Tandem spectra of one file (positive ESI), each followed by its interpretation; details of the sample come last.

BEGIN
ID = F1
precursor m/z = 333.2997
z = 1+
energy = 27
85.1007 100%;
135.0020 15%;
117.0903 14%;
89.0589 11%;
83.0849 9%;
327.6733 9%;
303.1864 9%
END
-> [M+H]+ of C19H40O4; a weak lead is 2-[2-(2-tridecoxyethoxy)ethoxy]ethanol, CCCCCCCCCCCCCOCCOCCOCCO or something close to it. Eluted at 6.8 min.
Peak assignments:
  83.0849 C6H11+
  85.1007 C6H13+
  117.0903 C6H13O2+
Structure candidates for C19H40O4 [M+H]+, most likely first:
  1-[1-(1-decoxypropan-2-yloxy)propan-2-yloxy]propan-2-ol, CCCCCCCCCCOCC(C)OCC(C)OCC(C)O (0.26)
  2-[2-(2-tridecoxyethoxy)ethoxy]ethanol, CCCCCCCCCCCCCOCCOCCOCCO (0.11)
  CC(CO)OCC(C)OCC(C)OC(C)(C)C(C)CC(C)(C)C (0.03)
  none of these (0.60)

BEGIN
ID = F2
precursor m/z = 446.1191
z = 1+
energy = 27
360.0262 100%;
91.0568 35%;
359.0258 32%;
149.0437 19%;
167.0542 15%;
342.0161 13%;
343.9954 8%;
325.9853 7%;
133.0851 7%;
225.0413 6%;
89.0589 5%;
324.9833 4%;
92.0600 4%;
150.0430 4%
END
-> Low-mass fragments fit 149.0437 C5H9O5+, 133.0851 C6H13O3+. Eluted at 6.8 min.

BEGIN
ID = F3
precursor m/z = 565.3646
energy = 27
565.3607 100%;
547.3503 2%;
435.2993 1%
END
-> Likely formula C29H54N2O5S ([M+Na]+, ion C29H54N2NaO5S+). Another ion of the same compound would help confirm this. Eluted at 6.8 min.
Peak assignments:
  435.2993 C23H44N2NaO2S+
  547.3503 C29H52N2NaO4S+
  565.3607 C29H54N2NaO5S+ precursor

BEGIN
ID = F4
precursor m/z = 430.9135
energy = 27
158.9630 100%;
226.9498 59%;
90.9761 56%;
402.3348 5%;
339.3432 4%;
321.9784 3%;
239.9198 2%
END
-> Reads as salt cluster ion (C6H6O12Na7+). Eluted at 6.8 min.

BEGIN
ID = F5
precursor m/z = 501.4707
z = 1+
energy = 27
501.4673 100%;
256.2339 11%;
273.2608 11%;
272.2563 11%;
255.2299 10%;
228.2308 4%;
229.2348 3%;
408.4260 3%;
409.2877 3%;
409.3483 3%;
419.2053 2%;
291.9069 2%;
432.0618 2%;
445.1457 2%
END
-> Ion formula probably C30H62NO4+. What was isolated is the M+1 isotope of that ion. Eluted at 6.8 min.

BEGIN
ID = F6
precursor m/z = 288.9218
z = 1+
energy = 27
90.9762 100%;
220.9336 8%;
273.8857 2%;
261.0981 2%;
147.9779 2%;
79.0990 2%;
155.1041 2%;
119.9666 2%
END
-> Likely inorganic or metal-containing ion. This scan alone may not settle the call. Eluted at 6.8 min.

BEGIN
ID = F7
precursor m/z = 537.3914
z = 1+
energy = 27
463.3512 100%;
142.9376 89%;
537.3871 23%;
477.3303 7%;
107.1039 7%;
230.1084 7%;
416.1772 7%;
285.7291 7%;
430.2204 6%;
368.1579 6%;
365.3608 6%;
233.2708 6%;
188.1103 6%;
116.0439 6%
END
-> Candidate ion formulas, none certain: C30H58KO5+ (50% of fragment height). Eluted at 6.8 min.

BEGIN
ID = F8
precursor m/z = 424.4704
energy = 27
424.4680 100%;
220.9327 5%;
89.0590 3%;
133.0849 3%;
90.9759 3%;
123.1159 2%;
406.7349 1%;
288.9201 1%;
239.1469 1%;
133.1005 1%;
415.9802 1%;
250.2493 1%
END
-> Low-mass fragments fit 133.1005 C10H13+, 123.1159 C9H15+, 89.0590 C4H9O2+. The spectrum may be mixed. Eluted at 6.8 min.

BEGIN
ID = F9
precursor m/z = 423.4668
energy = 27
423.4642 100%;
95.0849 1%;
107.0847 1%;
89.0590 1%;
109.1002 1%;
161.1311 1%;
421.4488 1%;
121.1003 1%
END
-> Ion formula probably C28H59N2+. Eluted at 6.7 min.
Peak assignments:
  95.0849 C7H11+
  107.0847 C8H11+
  109.1002 C8H13+
  121.1003 C9H13+
  423.4642 C28H59N2+ precursor
Structure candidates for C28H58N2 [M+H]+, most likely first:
  1,2-di(undecyl)cyclohexane-1,2-diamine, CCCCCCCCCCCC1(N)CCCCC1(N)CCCCCCCCCCC (0.09)
  8-ethenyl-9-(2-ethyloctyl)hexadecane-7,10-diamine, C=CC(C(N)CCCCCC)C(CC(CC)CCCCCC)C(N)CCCCCC (0.04)
  2,2-didodecyl-1,3-diazinane, CCCCCCCCCCCCC1(CCCCCCCCCCCC)NCCCN1 (0.03)
  none of these (0.84)

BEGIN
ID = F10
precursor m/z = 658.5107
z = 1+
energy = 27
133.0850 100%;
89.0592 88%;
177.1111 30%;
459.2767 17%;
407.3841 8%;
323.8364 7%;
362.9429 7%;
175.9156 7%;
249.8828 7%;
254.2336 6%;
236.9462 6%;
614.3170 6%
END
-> Likely formula C33H68O11 ([M+NH4]+, ion C33H72NO11+). Eluted at 6.7 min.
Peak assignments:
  89.0592 C4H9O2+
  133.0850 C6H13O3+
  177.1111 C8H17O4+
  459.2767 C20H43O11+
Structure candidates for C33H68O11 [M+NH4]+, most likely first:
  C13-Alcohol-10-ethoxylate, CCCCCCCCCCCCCOCCOCCOCCOCCOCCOCCOCCOCCOCCOCCO (0.23)
  CCCCCCCCCCCC(C)OCCOCCOCCOCCOCCOCCOCCOCCOCCOCCO (0.20)
  CC(C)CCCCCCCCCCOCCOCCOCCOCCOCCOCCOCCOCCOCCOCCO (0.05)
  none of these (0.52)

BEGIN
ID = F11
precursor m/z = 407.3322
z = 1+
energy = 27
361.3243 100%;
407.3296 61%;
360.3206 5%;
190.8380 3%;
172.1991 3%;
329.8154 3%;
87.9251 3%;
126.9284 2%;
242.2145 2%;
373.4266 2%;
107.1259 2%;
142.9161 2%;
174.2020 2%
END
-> Ion formula probably C23H45NNaO3+. What was isolated is the M+1 isotope of that ion. Eluted at 6.8 min.

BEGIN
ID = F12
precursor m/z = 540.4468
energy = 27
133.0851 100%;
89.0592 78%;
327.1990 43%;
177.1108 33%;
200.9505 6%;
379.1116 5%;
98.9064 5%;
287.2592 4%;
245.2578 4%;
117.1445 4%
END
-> [M+NH4]+ of C28H58O8; a weak lead is CCCCCCCCCCCCCCOCCOCCOCCOCCOCCOCCOCCO or something close to it. Eluted at 6.8 min.
Peak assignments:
  327.1990 C14H31O8+
Structure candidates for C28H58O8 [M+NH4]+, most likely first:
  CCCCCCCCCCCCCCOCCOCCOCCOCCOCCOCCOCCO (0.60)
  none of these (0.40)

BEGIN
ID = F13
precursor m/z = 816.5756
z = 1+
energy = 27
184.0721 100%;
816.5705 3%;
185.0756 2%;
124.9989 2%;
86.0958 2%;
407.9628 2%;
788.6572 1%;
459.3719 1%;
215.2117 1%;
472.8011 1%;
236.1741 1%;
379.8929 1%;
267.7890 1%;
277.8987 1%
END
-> Ion formula probably C44H83NO10P+. Eluted at 6.8 min.
Peak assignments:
  184.0721 C5H15NO4P+
  816.5705 C44H83NO10P+ precursor

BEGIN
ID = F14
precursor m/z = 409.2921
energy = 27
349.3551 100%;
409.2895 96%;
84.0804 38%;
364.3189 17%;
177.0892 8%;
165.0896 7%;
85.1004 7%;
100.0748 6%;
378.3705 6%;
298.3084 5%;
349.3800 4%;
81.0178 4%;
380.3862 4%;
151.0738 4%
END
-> Low-mass fragments fit 85.1004 C6H13+, 84.0804 C5H10N+. The spectrum may be mixed. Eluted at 6.9 min.

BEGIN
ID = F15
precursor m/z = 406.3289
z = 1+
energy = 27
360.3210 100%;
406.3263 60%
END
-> Ion formula probably C23H45NNaO3+. This scan alone may not settle the call. Eluted at 6.8 min.
Peak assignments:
  360.3210 C22H43NNaO+
  406.3263 C23H45NNaO3+ precursor
Structure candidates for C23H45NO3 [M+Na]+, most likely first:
  Serinolamide A, CCCCCCCCCCCCCC=CCCC(=O)N(C)C(CO)COC (0.17)
  none of these (0.83)

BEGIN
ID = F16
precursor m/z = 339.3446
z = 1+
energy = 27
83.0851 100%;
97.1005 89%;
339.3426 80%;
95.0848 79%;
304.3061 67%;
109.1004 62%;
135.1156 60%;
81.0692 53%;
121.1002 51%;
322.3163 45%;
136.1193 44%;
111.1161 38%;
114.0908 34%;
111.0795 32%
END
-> A weak lead: FA 22:1 amide, C22H43NO, [M+H]+. What was isolated is the M+1 isotope of that ion. Eluted at 6.8 min.

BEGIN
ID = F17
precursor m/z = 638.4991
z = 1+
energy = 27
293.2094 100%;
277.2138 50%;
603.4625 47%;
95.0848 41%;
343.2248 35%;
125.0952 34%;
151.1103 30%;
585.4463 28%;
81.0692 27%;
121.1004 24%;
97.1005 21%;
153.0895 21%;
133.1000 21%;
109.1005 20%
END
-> Likely formula C37H64O7 ([M+NH4]+, ion C37H68NO7+). This scan alone may not settle the call. Eluted at 6.8 min.
Peak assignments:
  81.0692 C6H9+
  95.0848 C7H11+
  97.1005 C7H13+
  109.1005 C8H13+
  121.1004 C9H13+
  125.0952 C8H13O+
  133.1000 C10H13+
  151.1103 C10H15O+
  153.0895 C9H13O2+
  277.2138 C18H29O2+
  293.2094 C18H29O3+
  343.2248 C22H31O3+
  585.4463 C37H61O5+
Structure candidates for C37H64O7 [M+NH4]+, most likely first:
  CCCCCC1OC1CC=CCCCCCCCC(=O)OCOC(=O)CCCCCCCC1OC1CC1OC1CCCCC (in silico) (0.09)
  CCCCCC=CCC1OC1CCCCCCCC(=O)OCOC(=O)CCCCCCCC1OC1CC1OC1CCCCC (in silico) (0.03)
  none of these (0.88)

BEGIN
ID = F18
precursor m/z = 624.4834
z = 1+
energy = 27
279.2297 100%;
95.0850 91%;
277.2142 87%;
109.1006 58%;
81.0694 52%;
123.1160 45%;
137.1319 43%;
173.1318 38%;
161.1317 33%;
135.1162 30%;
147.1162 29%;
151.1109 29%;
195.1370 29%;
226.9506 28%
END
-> Ion formula probably C36H66NO7+. Eluted at 6.9 min.
Peak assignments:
  81.0694 C6H9+
  95.0850 C7H11+
  109.1006 C8H13+
  123.1160 C9H15+
  135.1162 C10H15+
  137.1319 C10H17+
  147.1162 C11H15+
  151.1109 C10H15O+
  161.1317 C12H17+
  173.1318 C13H17+
  195.1370 C12H19O2+
  277.2142 C18H29O2+
  279.2297 C18H31O2+
Structure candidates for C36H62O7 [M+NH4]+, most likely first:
  CCCCCC1OC1CC=CCCCCCCCC(=O)OOOC(=O)CCCCCCCC=CCC1OC1CCCCC (in silico) (0.12)
  none of these (0.88)

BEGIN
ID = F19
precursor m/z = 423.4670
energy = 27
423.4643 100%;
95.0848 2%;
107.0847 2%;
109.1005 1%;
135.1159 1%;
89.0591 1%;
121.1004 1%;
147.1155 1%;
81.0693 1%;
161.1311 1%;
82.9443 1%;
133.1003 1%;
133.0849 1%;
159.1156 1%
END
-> Low-mass fragments fit 161.1311 C12H17+, 159.1156 C12H15+, 147.1155 C11H15+, 135.1159 C10H15+, 133.1003 C10H13+, 121.1004 C9H13+, 109.1005 C8H13+, 107.0847 C8H11+, 95.0848 C7H11+, 89.0591 C4H9O2+, 81.0693 C6H9+. The spectrum may be mixed. Eluted at 6.9 min.

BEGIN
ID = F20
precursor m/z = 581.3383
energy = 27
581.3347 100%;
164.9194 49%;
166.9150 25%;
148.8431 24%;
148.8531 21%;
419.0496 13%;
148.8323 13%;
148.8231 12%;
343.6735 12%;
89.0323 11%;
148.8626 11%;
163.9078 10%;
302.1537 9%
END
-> Ion formula C29H54KN2O5S+; adduct and structure open. Another ion of the same compound would help confirm this. Some main peaks are unassigned, so the spectrum may be mixed. Eluted at 6.8 min.

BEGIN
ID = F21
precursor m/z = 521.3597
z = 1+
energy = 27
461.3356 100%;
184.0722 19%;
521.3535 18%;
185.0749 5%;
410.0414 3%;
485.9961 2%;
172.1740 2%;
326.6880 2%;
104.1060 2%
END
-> Ion formula probably C32H50NaO4+. Eluted at 6.8 min.
Peak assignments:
  184.0722 C9H12O4+•
  461.3356 C30H46NaO2+
  521.3535 C32H50NaO4+ precursor

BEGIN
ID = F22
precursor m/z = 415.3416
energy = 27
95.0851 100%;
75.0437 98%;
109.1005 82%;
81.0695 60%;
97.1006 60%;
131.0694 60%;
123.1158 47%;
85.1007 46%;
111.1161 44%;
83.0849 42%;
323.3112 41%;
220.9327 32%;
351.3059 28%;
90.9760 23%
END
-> Likely formula C24H46O5 ([M+H]+, ion C24H47O5+). Eluted at 6.8 min.
Peak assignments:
  75.0437 C3H7O2+
  81.0695 C6H9+
  83.0849 C6H11+
  85.1007 C6H13+
  95.0851 C7H11+
  97.1006 C7H13+
  109.1005 C8H13+
  111.1161 C8H15+
  123.1158 C9H15+
  131.0694 C6H11O3+

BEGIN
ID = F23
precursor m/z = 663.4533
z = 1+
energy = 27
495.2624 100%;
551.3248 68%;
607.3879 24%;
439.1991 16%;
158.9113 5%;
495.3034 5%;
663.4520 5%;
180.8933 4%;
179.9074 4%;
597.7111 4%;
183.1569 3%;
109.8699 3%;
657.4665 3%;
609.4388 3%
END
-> [M+H]+ of C42H63O4P; probably Tris(2,4-di-tert-butylphenyl)phosphate, CC(C)(C)c1ccc(OP(=O)(Oc2ccc(C(C)(C)C)cc2C(C)(C)C)Oc2ccc(C(C)(C)C)cc2C(C)(C)C)c(C(C)(C)C)c1 or a near isomer. Eluted at 6.8 min.
Peak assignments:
  439.1991 C26H32O4P+
  495.2624 C30H40O4P+
  551.3248 C34H48O4P+
  607.3879 C38H56O4P+
  663.4520 C42H64O4P+ precursor
Structure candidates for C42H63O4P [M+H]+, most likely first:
  Tris(2,4-di-tert-butylphenyl)phosphate, CC(C)(C)c1ccc(OP(=O)(Oc2ccc(C(C)(C)C)cc2C(C)(C)C)Oc2ccc(C(C)(C)C)cc2C(C)(C)C)c(C(C)(C)C)c1 (0.39)
  tris(3,5-ditert-butylphenyl) phosphate, CC(C)(C)c1cc(OP(=O)(Oc2cc(C(C)(C)C)cc(C(C)(C)C)c2)Oc2cc(C(C)(C)C)cc(C(C)(C)C)c2)cc(C(C)(C)C)c1 (0.04)
  none of these (0.57)

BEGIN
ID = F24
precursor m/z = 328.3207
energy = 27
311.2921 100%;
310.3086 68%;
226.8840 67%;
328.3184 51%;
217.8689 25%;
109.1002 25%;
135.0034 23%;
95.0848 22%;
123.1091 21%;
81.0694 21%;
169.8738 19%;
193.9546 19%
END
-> [M+H]+ of C20H41NO2; a weak lead is NAE 18:0, CCCCCCCCCCCCCCCCCC(=O)NCCO or something close to it. Eluted at 6.8 min.
Peak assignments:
  81.0694 C6H9+
  95.0848 C7H11+
  109.1002 C8H13+
  310.3086 C20H40NO+
  311.2921 C20H39O2+
  328.3184 C20H42NO2+ precursor
Structure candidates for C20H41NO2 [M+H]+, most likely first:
  NAE 18:0, CCCCCCCCCCCCCCCCCC(=O)NCCO (0.55)
  none of these (0.45)

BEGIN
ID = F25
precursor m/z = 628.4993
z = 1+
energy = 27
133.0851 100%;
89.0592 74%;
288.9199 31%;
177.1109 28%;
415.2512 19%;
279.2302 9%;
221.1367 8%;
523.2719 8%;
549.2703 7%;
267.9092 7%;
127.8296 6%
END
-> [M+NH4]+ of C32H66O10; a weak lead is CCCCCCCCCCCCCCOCCOCCOCCOCCOCCOCCOCCOCCOCCO or something close to it. Eluted at 6.8 min.
Peak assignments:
  89.0592 C4H9O2+
  133.0851 C6H13O3+
  177.1109 C8H17O4+
  221.1367 C10H21O5+
  279.2302 C18H31O2+
  415.2512 C18H39O10+
Structure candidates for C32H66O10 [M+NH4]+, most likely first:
  CCCCCCCCCCCCCCOCCOCCOCCOCCOCCOCCOCCOCCOCCO (0.63)
  none of these (0.37)

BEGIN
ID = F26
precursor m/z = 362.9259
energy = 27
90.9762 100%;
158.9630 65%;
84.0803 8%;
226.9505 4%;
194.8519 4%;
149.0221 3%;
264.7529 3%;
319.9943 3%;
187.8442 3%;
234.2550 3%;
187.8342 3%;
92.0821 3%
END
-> Reads as salt cluster ion (C5H5O10Na6+). Eluted at 6.8 min.

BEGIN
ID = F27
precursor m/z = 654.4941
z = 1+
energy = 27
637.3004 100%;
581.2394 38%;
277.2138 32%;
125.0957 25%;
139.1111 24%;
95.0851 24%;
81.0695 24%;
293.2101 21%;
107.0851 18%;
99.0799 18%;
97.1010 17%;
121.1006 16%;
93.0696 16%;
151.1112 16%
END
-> Low-mass fragments fit 151.1112 C10H15O+, 139.1111 C9H15O+, 125.0957 C8H13O+, 121.1006 C9H13+, 107.0851 C8H11+, 99.0799 C6H11O+, 97.1010 C7H13+, 95.0851 C7H11+, 93.0696 C7H9+, 81.0695 C6H9+. Eluted at 6.8 min.

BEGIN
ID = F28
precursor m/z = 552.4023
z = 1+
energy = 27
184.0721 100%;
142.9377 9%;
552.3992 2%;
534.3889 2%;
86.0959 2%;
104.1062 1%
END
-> Likely the lipid LPC 20:0 or its isomer PC O-20:0 (C28H58NO7P, [M+H]+). Eluted at 6.8 min.
Peak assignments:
  184.0721 C5H15NO4P+
  552.3992 C28H59NO7P+ precursor

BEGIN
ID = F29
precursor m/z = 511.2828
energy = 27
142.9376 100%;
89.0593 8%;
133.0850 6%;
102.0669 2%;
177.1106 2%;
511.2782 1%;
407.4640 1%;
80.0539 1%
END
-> Low-mass fragments fit 133.0850 C6H13O3+, 89.0593 C4H9O2+. Eluted at 6.8 min.

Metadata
Species: Helicoverpa armigera
Mass spectrometer: Thermo Fusion Tribrid Orbitrap
Study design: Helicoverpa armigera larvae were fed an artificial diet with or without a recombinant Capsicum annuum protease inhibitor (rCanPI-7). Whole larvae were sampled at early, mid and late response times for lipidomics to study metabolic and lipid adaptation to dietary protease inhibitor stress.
This injection: medium: artificial diet; method: positive mode; material: whole larvae; time: late response (48 h); treatment: artificial diet (control)
Title: Metabolic and Lipidomic Trade-offs in Helicoverpa armigera: Dynamics Under Plant Protease Inhibitor-Induced Stress
Repository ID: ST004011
